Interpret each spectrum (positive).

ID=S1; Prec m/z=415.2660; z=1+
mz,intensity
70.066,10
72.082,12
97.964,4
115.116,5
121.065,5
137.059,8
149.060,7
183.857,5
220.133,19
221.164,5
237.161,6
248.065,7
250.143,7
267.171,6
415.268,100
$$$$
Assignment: Small ions: 121.065 C8H9O+, 72.082 C4H10N+, 70.066 C4H8N+. RT 3.4 min.

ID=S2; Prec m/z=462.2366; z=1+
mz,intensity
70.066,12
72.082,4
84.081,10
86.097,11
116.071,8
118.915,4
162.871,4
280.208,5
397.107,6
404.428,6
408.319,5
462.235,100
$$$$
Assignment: Likely formula C25H33N3O4 ([M+Na]+, ion C25H33N3NaO4+). This ion alone may not settle the call. RT 2.9 min.
Assigned peaks: 70.066 = C4H8N+; 72.082 = C4H10N+; 84.081 = C5H10N+; 86.097 = C5H12N+; 116.071 = C5H10NO2+; 462.235 = precursor

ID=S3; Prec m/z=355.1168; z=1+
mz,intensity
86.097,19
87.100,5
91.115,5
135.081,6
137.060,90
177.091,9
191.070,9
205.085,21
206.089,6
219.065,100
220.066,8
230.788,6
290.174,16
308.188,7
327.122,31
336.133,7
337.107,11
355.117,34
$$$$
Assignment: Mass differences fit H2O to 337.107, CO to 327.122. Small ions: 135.081 C9H11O+, 86.097 C5H12N+. RT 3.5 min.

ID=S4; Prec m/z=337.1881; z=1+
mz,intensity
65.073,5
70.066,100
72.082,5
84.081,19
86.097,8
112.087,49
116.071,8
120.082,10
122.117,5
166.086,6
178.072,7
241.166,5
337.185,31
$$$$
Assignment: Small ions: 120.082 C8H10N+, 116.071 C5H10NO2+, 112.087 C5H10N3+, 86.097 C5H12N+, 84.081 C5H10N+, 70.066 C4H8N+. RT 2.2 min.

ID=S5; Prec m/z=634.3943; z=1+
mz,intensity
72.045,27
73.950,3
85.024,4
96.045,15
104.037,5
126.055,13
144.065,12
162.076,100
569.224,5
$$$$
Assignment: Small ions: 144.065 C6H10NO3+, 126.055 C6H8NO2+, 96.045 C5H6NO+, 72.045 C3H6NO+. Formula candidates: C35H56NO9+ (76% of fragment height). RT 3.5 min.

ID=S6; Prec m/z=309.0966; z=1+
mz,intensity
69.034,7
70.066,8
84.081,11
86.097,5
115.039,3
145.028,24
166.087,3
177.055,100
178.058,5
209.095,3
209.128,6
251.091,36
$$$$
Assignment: Mass differences fit C5H8O4 to 177.055. Small ions: 84.081 C5H10N+, 70.066 C4H8N+, 69.034 C4H5O+. RT 2.4 min.

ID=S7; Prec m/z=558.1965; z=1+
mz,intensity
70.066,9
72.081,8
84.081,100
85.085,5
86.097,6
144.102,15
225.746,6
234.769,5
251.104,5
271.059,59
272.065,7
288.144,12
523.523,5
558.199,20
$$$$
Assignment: Small ions: 86.097 C5H12N+, 84.081 C5H10N+, 72.081 C4H10N+, 70.066 C4H8N+. RT 3.2 min.

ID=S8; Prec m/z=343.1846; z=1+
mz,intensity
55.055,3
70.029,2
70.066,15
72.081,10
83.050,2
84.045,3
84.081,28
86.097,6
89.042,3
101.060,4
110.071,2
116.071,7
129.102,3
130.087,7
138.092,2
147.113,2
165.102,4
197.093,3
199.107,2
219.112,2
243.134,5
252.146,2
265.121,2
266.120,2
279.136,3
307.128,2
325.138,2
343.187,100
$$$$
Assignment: Small ions: 147.113 C6H15N2O2+, 138.092 C8H12NO+, 130.087 C6H12NO2+, 116.071 C5H10NO2+, 110.071 C5H8N3+, 101.060 C5H9O2+, 86.097 C5H12N+, 84.081 C5H10N+, 84.045 C4H6NO+, 83.050 C5H7O+, 72.081 C4H10N+, 70.066 C4H8N+, 70.029 C3H4NO+, 55.055 C4H7+. Formula candidates: C16H27N2O6+ (83% of fragment height). RT 0.4 min.

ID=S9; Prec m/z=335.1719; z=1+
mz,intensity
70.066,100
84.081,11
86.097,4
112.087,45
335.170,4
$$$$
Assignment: Best ion formula, uncertain: C16H23N4O4+. RT 2.8 min.
Assigned peaks: 70.066 = C4H8N+; 84.081 = C5H10N+; 112.087 = C5H10N3+; 335.170 = precursor

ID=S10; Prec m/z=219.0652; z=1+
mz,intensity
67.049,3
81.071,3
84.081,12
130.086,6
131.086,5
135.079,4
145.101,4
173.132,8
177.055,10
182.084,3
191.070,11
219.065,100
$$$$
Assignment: Mass differences fit CO to 191.070, C2H2O to 177.055. Small ions: 131.086 C10H11+, 84.081 C5H10N+, 81.071 C6H9+. RT 3.5 min.

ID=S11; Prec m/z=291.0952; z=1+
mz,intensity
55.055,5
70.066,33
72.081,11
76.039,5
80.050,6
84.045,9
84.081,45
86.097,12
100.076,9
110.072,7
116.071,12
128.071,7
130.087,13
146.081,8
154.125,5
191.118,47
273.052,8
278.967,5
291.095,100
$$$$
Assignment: Best ion formula, uncertain: C12H16N2NaO5+. This ion alone may not settle the call. RT 0.5 min.
Assigned peaks: 55.055 = C4H7+; 70.066 = C4H8N+; 72.081 = C4H10N+; 76.039 = C2H6NO2+; 80.050 = C5H6N+; 84.045 = C4H6NO+; 84.081 = C5H10N+; 86.097 = C5H12N+; 100.076 = C5H10NO+; 116.071 = C5H10NO2+; 128.071 = C6H10NO2+; 130.087 = C6H12NO2+; 146.081 = C6H12NO3+; 291.095 = precursor

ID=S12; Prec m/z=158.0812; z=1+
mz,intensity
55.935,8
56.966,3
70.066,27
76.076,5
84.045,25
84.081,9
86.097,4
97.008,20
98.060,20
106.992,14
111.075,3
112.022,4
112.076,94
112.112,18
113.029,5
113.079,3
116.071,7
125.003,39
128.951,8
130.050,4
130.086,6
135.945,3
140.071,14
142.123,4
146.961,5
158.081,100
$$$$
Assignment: [M+H]+ of C7H11NO3, probably N-acetylproline, CC(=O)N1CCCC1C(=O)O. RT 0.5 min.
Assigned peaks: 70.066 = C4H8N+ pyrrolinium (proline/pyrrolidine immonium); 76.076 = C3H10NO+ (C4H2O2 lost); 84.045 = C4H6NO+ (C3H6O2 lost); 84.081 = C5H10N+ (C2H2O3 lost); 86.097 = C5H12N+ (C2O3 lost); 98.060 = C5H8NO+ (C2H4O2 lost); 112.076 = C6H10NO+ (CH2O2 lost); 116.071 = C5H10NO2+ (C2H2O lost); 130.086 = C6H12NO2+ (CO lost); 140.071 = C7H10NO2+ (H2O lost); 158.081 = precursor
Structure candidates for C7H11NO3 [M+H]+, most likely first: N-acetylproline, CC(=O)N1CCCC1C(=O)O (75%); none of these (25%)

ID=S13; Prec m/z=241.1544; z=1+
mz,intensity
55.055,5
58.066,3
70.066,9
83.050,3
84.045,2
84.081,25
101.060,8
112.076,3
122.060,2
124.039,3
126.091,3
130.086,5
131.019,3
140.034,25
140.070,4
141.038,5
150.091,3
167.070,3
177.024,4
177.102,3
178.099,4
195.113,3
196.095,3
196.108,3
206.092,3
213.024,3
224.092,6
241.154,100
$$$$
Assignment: Best ion formula, uncertain: C12H21N2O3+. This ion alone may not settle the call. RT 0.4 min.
Assigned peaks: 55.055 = C4H7+; 58.066 = C3H8N+; 70.066 = C4H8N+; 83.050 = C5H7O+; 84.045 = C4H6NO+; 84.081 = C5H10N+; 101.060 = C5H9O2+; 112.076 = C6H10NO+; 122.060 = C7H8NO+; 124.039 = C6H6NO2+; 126.091 = C7H12NO+; 130.086 = C6H12NO2+; 140.034 = C6H6NO3+; 140.070 = C7H10NO2+; 150.091 = C9H12NO+ (C3H9NO2 lost); 167.070 = C9H11O3+ (C3H10N2 lost); 177.102 = C10H13N2O+ (C2H8O2 lost); 178.099 = C11H14O2+•; 195.113 = C10H15N2O2+ (C2H6O lost); 241.154 = precursor

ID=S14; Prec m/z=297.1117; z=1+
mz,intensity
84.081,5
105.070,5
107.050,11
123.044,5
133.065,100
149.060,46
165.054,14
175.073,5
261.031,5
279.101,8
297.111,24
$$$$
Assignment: Ion formula C18H17O4+; adduct and structure open. RT 3.6 min.
Assigned peaks: 105.070 = C8H9+; 107.050 = C7H7O+; 123.044 = C7H7O2+; 133.065 = C9H9O+; 149.060 = C9H9O2+; 165.054 = C9H9O3+; 279.101 = C18H15O3+ (H2O lost); 297.111 = precursor
Structure candidates for C18H18O5 [M+H-H2O]+, most likely first: 4-Hydroxyenterolactone, O=C1OCC(Cc2cccc(O)c2)C1Cc1ccc(O)c(O)c1 (24%); 5-Hydroxyenterolactone, O=C1OCC(Cc2cccc(O)c2)C1Cc1cc(O)cc(O)c1 (20%); 6-Hydroxyenterolactone, O=C1OCC(Cc2cccc(O)c2)C1Cc1cc(O)ccc1O (9%); 2-Hydroxyenterolactone, O=C1OCC(Cc2cccc(O)c2)C1Cc1cccc(O)c1O (4%); none of these (43%)

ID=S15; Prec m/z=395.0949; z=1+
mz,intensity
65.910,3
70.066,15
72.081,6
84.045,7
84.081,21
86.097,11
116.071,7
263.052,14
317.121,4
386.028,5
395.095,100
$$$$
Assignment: Mass differences fit C5H8O4 to 263.052. Small ions: 116.071 C5H10NO2+, 86.097 C5H12N+, 84.081 C5H10N+, 84.045 C4H6NO+, 72.081 C4H10N+, 70.066 C4H8N+. Formula candidates: C19H18ClF2N2O3+ (87% of fragment height). RT 2.5 min.

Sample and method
Species: Rattus norvegicus
Instrument: Q Exactive
Treatment: prebiotic diet (GOS and polydextrose)
Time: time point 1
Latitude and longitude as deposited: 42.06 N, 87.67 W
Strain: Sprague Dawley
Method: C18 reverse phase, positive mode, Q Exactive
Material: feces
Extract: methanol-water methanol-water (1:1)
Study: ONR Primary - Stool and Plasma
Accession: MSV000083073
